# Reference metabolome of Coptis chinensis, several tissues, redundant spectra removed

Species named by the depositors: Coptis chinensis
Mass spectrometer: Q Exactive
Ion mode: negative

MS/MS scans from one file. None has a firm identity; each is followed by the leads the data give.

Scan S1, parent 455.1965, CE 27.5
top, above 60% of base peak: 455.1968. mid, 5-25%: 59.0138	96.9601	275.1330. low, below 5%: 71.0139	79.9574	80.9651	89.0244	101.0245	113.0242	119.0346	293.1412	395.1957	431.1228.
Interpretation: Precursor loses C6H12O6 to 275.1330. Low-mass fragments fit 113.0242 C5H5O3-, 101.0245 C4H5O3-, 89.0244 C3H5O3-, 71.0139 C3H3O2-, 59.0138 C2H3O2-. Possible markers: 89.0244 (lactate). Tentative formulas, best first: C20H31N4O6S- (97% of fragment height). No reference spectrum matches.

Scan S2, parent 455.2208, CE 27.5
top, above 60% of base peak: 152.9958 [C3H6O5P-]. high, 25-60%: 78.9590 [O3P-]. mid, 5-25%: 96.9694 [H2O4P-]. low, below 5%: 171.0066 [C3H8O6P-].
Interpretation: Tentatively the lipid LPA 20:5 (C23H37O7P, [M-H]-). Estimated probability 0.54.

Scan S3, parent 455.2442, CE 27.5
top, above 60% of base peak: 455.2428 [precursor]. high, 25-60%: 217.0502 [C12H9O4-]	227.2019 [C14H27O2-]. mid, 5-25%: 174.0326 [C10H6O3-•]	216.0418	316.1316 [C18H20O5-•]	353.2508. low, below 5%: 57.0850	59.0138 [C2H3O2-]	141.9382	301.1443 [C18H21O4-]	302.1169	341.1418.
Interpretation: Tentative composition C27H35O6-. Estimated probability 0.81.

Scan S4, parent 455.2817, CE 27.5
top, above 60% of base peak: 381.2805 [C26H37O2- loss of C2H2O3]	411.2908 [C27H39O3- loss of CO2]	455.2806 [precursor]. high, 25-60%: 256.1477 [C17H20O2-•]	312.2097 [C21H28O2-•]. mid, 5-25%: 203.1086 [C13H15O2-]	213.0922 [C14H13O2-]	214.1001 [C14H14O2-•]	227.1086 [C15H15O2-]	242.1310 [C16H18O2-•]	244.1483	257.1548 [C17H21O2-]	258.1628 [C17H22O2-•]	259.1703 [C17H23O2-]	270.1633 [C18H22O2-•]	310.1942 [C21H26O2-•]	325.2186 [C22H29O2-]	326.2264	338.2264	339.2340 [C23H31O2-]	366.2557. low, below 5%: 243.1401	297.2439	299.1646	342.2140.
Interpretation: Tentative composition C28H39O5-. Estimated probability 0.60.

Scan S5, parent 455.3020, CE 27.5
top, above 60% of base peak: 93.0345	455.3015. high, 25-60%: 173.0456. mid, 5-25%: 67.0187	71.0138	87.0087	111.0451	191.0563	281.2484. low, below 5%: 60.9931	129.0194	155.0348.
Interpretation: Low-mass fragments fit 111.0451 C6H7O2-, 93.0345 C6H5O-, 87.0087 C3H3O3-, 71.0138 C3H3O2-, 67.0187 C4H3O-. Possible markers: 93.0345 (phenolate). Formula: undetermined. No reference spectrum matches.

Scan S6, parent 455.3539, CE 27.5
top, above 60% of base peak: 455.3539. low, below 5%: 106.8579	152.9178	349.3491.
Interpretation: Ion formula C30H47O3-; adduct and structure open.

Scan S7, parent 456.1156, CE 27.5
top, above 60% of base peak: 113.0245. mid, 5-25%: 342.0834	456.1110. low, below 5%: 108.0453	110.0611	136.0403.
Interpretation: Tentative formulas, best first: C19H22NO12- (100% of fragment height). Top candidate: [M-H]- of C19H23NO12. If C19H22NO12-: fragment formulas: 342.0834 C14H16NO9-, 136.0403 C7H6NO2-, 113.0245 C5H5O3-, 110.0611 C6H8NO-. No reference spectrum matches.

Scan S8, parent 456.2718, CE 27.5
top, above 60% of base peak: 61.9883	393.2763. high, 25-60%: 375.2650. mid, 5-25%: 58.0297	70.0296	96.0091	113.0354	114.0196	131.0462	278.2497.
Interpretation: Tentative formulas, best first: C22H38N3O7- (94% of fragment height). If C22H38N3O7-: main product ions: 278.2497 C18H32NO-, 131.0462 C4H7N2O3-, 114.0196 C4H4NO3-, 113.0354 C4H5N2O2-, 96.0091 C4H2NO2-, 70.0296 C3H4NO-, 58.0297 C2H4NO-. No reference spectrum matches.

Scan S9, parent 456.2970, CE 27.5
top, above 60% of base peak: 456.2974 [precursor]. high, 25-60%: 170.0822 [C8H12NO3-]. mid, 5-25%: 114.0560 [C5H8NO2-]	140.0718 [C7H10NO2-]	158.0818 [C7H12NO3-]. low, below 5%: 56.0179	59.0137 [C2H3O2-]	61.9881	65.0713	126.0918 [C7H12NO-]	152.0722 [C8H10NO2-]	203.7580	335.9034	412.3072 [C23H42NO5- loss of CO2].
Interpretation: Tentative composition C24H42NO7-. Estimated probability 0.61.

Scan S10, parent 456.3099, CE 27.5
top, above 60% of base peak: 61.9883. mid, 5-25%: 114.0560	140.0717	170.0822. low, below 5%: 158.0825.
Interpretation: Tentative formulas, best first: C21H47NO7P- (95% of fragment height); C28H42NO4- (95% of fragment height). If C21H47NO7P-: fragments: 170.0822 C8H12NO3-, 140.0717 C7H10NO2-, 114.0560 C5H8NO2-. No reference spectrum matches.

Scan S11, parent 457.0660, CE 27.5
top, above 60% of base peak: 96.9601 [HO4S-]. high, 25-60%: 197.0457 [C9H9O5-]	359.0990 [C15H19O10- loss of H2O4S]. mid, 5-25%: 72.9930 [C2HO3-]	78.9590	96.9693	179.0350 [C9H7O4-].
Interpretation: Tentative composition C15H21O14S-. Estimated probability 0.86.

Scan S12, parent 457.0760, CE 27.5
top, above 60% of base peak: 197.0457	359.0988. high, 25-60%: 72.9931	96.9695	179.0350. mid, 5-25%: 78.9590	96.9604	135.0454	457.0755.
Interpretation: Precursor loses H3PO4 to 359.0988. Tentative formulas, best first: C15H22O14P- (91% of fragment height). If C15H22O14P-: fragments: 359.0988 C15H19O10-, 197.0457 C9H9O5-, 179.0350 C9H7O4-, 135.0454 C8H7O2-, 96.9695 H2O4P-, 78.9590 O3P-, 72.9931 C2HO3-. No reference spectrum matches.

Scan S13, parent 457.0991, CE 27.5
top, above 60% of base peak: 88.9880 [C2HO4-]. mid, 5-25%: 60.9931 [CHO3-]	72.9931 [C2HO3-]	96.9601	134.0372	160.0165	175.0399 [C10H7O3-]	179.0347 [C9H7O4-]	191.0566 [C7H11O6-]	193.0512 [C10H9O4-]	197.0458 [C9H9O5-].
Interpretation: Tentative composition C19H21O13-. Estimated probability 0.82.

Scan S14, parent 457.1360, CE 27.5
top, above 60% of base peak: 182.0223 [C8H6O5-•]	197.0457 [C9H9O5-]. mid, 5-25%: 138.0323 [C7H6O3-•]	153.0558 [C8H9O3-]	166.9987. low, below 5%: 123.0088	457.1329 [precursor].
Interpretation: Tentative composition C20H25O12-. Estimated probability 0.73.

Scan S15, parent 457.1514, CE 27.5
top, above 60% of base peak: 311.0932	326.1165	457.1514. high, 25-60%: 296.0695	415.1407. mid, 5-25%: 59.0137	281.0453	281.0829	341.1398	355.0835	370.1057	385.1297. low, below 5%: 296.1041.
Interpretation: Precursor loses C2H2O to 415.1407, C6H10O4 to 311.0932. Tentative formulas, best first: C24H25O9- (87% of fragment height); C25H21N4O5- (85% of fragment height). Top candidate: [M-H]- of C24H26O9. If C24H25O9-: assigned ions: 415.1407 C22H23O8-, 385.1297 C21H21O7-, 355.0835 C19H15O7-, 341.1398 C20H21O5-, 311.0932 C18H15O5-, 281.0829 C17H13O4-, 281.0453 C16H9O5-, 59.0137 C2H3O2-. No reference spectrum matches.

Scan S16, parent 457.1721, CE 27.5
top, above 60% of base peak: 59.0138 [C2H3O2-]	137.0608 [C8H9O2-]. high, 25-60%: 182.0223 [C8H6O5-•]	197.0457 [C9H9O5-]	299.1139 [C14H19O7-]. mid, 5-25%: 71.0138 [C3H3O2-]	101.0244 [C4H5O3-]	161.0453 [C6H9O5-]	179.0716 [C10H11O3-]. low, below 5%: 60.9905	109.9878	112.1343	113.0246	347.7921	422.9001.
Interpretation: Tentative composition C21H29O11-. Estimated probability 0.81.

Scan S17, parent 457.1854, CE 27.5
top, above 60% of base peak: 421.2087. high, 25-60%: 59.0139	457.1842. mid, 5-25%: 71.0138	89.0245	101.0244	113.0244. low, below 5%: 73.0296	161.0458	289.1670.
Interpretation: Precursor loses HCl to 421.2087. Low-mass fragments fit 113.0244 C5H5O3-, 101.0244 C4H5O3-, 89.0245 C3H5O3-, 71.0138 C3H3O2-, 59.0139 C2H3O2-. Formula: undetermined. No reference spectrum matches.

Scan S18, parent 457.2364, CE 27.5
top, above 60% of base peak: 152.9958 [C3H6O5P-]. high, 25-60%: 78.9590 [O3P-]	457.2367 [precursor]. low, below 5%: 96.9698 [H2O4P-].
Interpretation: Tentatively the lipid LPA 20:4 (C23H39O7P, [M-H]-). Estimated probability 0.60.

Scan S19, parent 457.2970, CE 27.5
top, above 60% of base peak: 457.2945 [precursor]. high, 25-60%: 109.0658 [C7H9O-]	341.2853 [C24H37O-]	413.3063 [C27H41O3- loss of CO2]. mid, 5-25%: 59.0139 [C2H3O2-]	75.0087 [C2H3O3-]	99.0091 [C4H3O3-]	177.0405	279.2334 [C18H31O2-]	369.3167 [C26H41O- loss of C2O4]	395.2969 [C27H39O2- loss of CH2O3]. low, below 5%: 61.9884	69.0346 [C4H5O-]	71.0139 [C3H3O2-]	85.0295 [C4H5O2-]	87.0089 [C3H3O3-]	129.0198 [C5H5O4-]	130.1456	222.8588.
Interpretation: Likely formula C28H42O5 ([M-H]-, ion C28H41O5-). Estimated probability 0.87.
